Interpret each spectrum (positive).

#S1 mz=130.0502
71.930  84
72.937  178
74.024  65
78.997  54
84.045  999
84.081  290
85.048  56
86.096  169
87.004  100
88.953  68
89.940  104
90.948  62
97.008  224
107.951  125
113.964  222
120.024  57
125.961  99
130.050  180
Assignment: Ion C5H8NO3+, likely [M+H]+ of C5H7NO3; structure open. RT 0.1 min.

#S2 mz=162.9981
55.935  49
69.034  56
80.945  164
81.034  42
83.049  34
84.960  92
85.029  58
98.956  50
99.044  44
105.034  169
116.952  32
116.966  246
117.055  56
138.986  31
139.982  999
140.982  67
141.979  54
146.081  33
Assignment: Likely inorganic or metal-containing ion. Estimated probability 0.80. RT 0.1 min.

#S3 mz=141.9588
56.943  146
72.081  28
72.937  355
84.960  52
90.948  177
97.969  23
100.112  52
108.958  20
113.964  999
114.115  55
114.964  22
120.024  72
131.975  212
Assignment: Likely inorganic or metal-containing ion. Estimated probability 0.80. RT 0.1 min.

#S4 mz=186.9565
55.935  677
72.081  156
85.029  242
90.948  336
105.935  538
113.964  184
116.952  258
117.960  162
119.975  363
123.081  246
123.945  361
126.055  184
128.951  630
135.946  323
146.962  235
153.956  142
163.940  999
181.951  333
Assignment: Likely inorganic or metal-containing ion. Estimated probability 0.80. RT 0.1 min.

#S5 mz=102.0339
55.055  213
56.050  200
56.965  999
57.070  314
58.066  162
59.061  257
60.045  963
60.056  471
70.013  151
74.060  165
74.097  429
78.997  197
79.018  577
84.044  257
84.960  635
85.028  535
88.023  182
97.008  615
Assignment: Not annotated. RT 0.2 min.

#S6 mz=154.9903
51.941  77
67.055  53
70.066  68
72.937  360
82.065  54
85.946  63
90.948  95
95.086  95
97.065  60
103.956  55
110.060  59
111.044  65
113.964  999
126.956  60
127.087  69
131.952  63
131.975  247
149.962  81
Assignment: Likely inorganic or metal-containing ion. Estimated probability 0.80. RT 0.2 min.

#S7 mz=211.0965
70.065  85
84.045  31
86.097  69
87.044  34
88.076  31
89.060  43 (C4H9O2+)
98.060  34
105.034  452 (C7H5O+)
113.964  31
149.060  999 (C9H9O2+ (C2H6O2 lost))
150.063  90
170.914  53
187.917  41
188.925  54
193.930  102
194.082  32
194.118  43
195.077  65
Assignment: Tentatively 2-(2-Hydroxyethoxy)ethyl benzoate, O=C(OCCOCCO)c1ccccc1 or a related isomer (C11H14O4, [M+H]+). Class: Benzene and substituted derivatives. Estimated probability 0.52. RT 0.2 min.
Candidates for C11H14O4 [M+H]+, with the chance of each: 44% 2-(2-Hydroxyethoxy)ethyl benzoate, O=C(OCCOCCO)c1ccccc1; 56% not listed

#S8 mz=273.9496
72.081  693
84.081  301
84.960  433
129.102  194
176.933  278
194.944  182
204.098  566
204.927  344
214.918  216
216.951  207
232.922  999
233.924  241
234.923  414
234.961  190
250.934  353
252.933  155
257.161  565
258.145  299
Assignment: Likely inorganic or metal-containing ion. Estimated probability 0.80. RT 0.2 min.

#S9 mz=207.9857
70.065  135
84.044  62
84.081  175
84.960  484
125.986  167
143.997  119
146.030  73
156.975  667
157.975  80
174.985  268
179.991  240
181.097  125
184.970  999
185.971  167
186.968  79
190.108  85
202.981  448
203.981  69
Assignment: Likely inorganic or metal-containing ion. Estimated probability 0.80. RT 0.2 min.

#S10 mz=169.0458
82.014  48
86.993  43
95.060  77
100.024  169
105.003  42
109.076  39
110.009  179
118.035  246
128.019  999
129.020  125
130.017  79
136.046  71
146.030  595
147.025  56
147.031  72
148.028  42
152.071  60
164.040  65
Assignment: Likely magnesium adduct ion: MgC5H9N2O3+. A better scan would help confirm this. Estimated probability 0.91. RT 0.2 min.

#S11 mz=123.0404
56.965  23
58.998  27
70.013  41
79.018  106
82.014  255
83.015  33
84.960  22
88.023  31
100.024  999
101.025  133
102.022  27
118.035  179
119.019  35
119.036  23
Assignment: Likely magnesium adduct ion: MgC4H7N2O+. Estimated probability 0.60. RT 0.2 min.

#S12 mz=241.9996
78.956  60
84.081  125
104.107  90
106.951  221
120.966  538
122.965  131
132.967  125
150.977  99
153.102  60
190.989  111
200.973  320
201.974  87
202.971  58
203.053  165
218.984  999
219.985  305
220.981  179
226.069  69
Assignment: Likely inorganic or metal-containing ion. Estimated probability 0.80. RT 0.2 min.

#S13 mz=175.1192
56.965  63
60.056  508
70.065  999 (C4H8N+)
84.081  60 (C5H10N+ (CH5N3O2 lost))
112.087  61 (C5H10N3+ (CH5NO2 lost))
113.071  353 (C5H9N2O+ (CH6N2O lost))
114.055  76 (C5H8NO2+ (CH7N3 lost))
115.087  280 (C5H11N2O+ (CH4N2O lost))
116.071  552 (C5H10NO2+ (CH5N3 lost))
130.098  167 (C5H12N3O+ (CH3NO lost))
131.002  158
132.021  210
133.035  61
149.012  370
158.081  149
158.092  159 (C6H12N3O2+ (NH3 lost))
159.076  568
175.119  563 (C6H15N4O2+ (precursor))
Assignment: Likely Arginine, NC(N)=NCCCC(N)C(=O)O (C6H14N4O2, [M+H]+). Class: Carboxylic acids and derivatives. Estimated probability 0.89. RT 0.2 min.
Candidates for C6H14N4O2 [M+H]+, with the chance of each: 89% Arginine, NC(N)=NCCCC(N)C(=O)O; 11% not listed

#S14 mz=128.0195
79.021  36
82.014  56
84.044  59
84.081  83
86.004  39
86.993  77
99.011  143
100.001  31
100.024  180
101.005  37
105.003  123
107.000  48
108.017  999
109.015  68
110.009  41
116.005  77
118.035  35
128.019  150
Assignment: Likely magnesium adduct ion: MgC3H6NO3+. Estimated probability 0.72. RT 0.2 min.

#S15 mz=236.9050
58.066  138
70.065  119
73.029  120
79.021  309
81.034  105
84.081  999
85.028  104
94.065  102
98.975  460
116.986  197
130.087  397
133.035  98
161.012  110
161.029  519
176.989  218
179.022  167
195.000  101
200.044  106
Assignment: Unassigned. RT 0.2 min.

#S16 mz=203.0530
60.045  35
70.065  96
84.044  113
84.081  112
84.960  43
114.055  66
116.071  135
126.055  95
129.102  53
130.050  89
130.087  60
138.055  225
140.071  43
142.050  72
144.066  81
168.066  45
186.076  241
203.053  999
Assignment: Small ions: 138.055 C7H8NO2+, 130.050 C5H8NO3+, 126.055 C6H8NO2+, 84.044 C4H6NO+, 60.045 C2H6NO+. Commonly read as 84.044 (glutamate or glutamine fragment), though other structures fit. RT 0.2 min.

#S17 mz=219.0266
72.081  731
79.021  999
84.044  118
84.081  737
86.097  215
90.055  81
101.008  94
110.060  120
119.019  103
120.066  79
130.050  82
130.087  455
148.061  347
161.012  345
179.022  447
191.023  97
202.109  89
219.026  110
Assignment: Small ions: 130.050 C5H8NO3+, 90.055 C3H8NO2+, 84.044 C4H6NO+. RT 0.3 min.

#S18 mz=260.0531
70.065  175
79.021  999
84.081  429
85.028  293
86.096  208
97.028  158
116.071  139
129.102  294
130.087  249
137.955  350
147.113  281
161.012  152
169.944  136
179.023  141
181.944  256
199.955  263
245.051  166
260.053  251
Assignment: Tentative composition C6H15NO8P+. The call may need more than this one scan. Much of the strong signal is not assigned to this ion. RT 0.3 min.

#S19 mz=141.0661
79.021  55
81.045  20 (C4H5N2+ (C2H4O2 lost))
95.060  125 (C5H7N2+ (CH2O2 lost))
96.044  63 (C5H6NO+ (CH3NO lost))
96.068  41
97.076  20 (C5H9N2+ (CO2 lost))
101.003  13
108.017  69
109.015  24 (C5H3NO2+•)
110.013  26
111.035  46
119.024  12
123.055  85 (C6H7N2O+ (H2O lost))
123.092  11
124.040  12 (C6H6NO2+ (NH3 lost))
125.071  13
137.012  14
141.066  999 (C6H9N2O2+ (precursor))
Assignment: Ion C6H9N2O2+, likely [M+H]+ of C6H8N2O2; structure open. Estimated probability 0.86. RT 0.3 min.

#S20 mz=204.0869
70.065  53 (C4H8N+)
84.044  440 (C4H6NO+)
84.081  83 (C5H10N+)
85.028  53 (C4H5O2+)
112.076  50 (C6H10NO+ (C2H4O4 lost))
114.055  286 (C5H8NO2+ (C3H6O3 lost))
116.071  53 (C5H10NO2+ (C3H4O3 lost))
126.055  102 (C6H8NO2+ (C2H6O3 lost))
130.050  389 (C5H8NO3+ (C3H6O2 lost))
130.086  49 (C6H12NO2+ (C2H2O3 lost))
138.055  220 (C7H8NO2+ (CH6O3 lost))
140.071  172 (C7H10NO2+ (CH2O2 + H2O lost))
142.050  349 (C6H8NO3+ (C2H6O2 lost))
144.066  90 (C6H10NO3+ (C2H4O2 lost))
168.066  93 (C8H10NO3+ (2 H2O lost))
186.076  999 (C8H12NO4+ (H2O lost))
187.080  100
204.087  127 (C8H14NO5+ (precursor))
Assignment: Ion C8H14NO5+, likely [M+H]+ of C8H13NO5; structure open. Class: Carboxylic acids and derivatives. Estimated probability 0.85. RT 0.3 min.

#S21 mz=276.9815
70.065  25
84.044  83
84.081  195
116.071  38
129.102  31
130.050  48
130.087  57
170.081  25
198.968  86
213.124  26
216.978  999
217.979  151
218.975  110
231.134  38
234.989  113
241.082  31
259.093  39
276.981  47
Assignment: Unknown. RT 0.3 min.

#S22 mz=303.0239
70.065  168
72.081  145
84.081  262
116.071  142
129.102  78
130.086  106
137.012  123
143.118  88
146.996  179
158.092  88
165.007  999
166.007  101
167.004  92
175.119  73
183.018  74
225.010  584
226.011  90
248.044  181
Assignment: Small ions: 84.081 C5H10N+, 72.081 C4H10N+, 70.065 C4H8N+. Commonly read as 84.081 (lysine or pipecolate immonium), 70.065 (proline immonium), though other structures fit. RT 0.3 min.

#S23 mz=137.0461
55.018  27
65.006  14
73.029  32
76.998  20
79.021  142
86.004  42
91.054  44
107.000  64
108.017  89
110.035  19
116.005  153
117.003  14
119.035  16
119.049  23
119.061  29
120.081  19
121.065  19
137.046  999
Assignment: Ion C5H5N4O+, likely [M+H]+ of C5H4N4O; structure open. RT 0.3 min.

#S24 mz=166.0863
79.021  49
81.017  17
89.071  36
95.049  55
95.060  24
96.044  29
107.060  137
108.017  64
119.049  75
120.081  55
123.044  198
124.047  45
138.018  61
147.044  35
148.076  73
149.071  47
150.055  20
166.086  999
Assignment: Ion C9H12NO2+, likely [M+H]+ of C9H11NO2; structure open. RT 0.3 min.

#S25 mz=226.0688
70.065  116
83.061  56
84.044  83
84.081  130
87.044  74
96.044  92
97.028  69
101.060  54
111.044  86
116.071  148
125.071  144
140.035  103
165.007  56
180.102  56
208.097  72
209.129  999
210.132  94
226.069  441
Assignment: Tentative composition C8H13NNaO5+. RT 0.3 min.
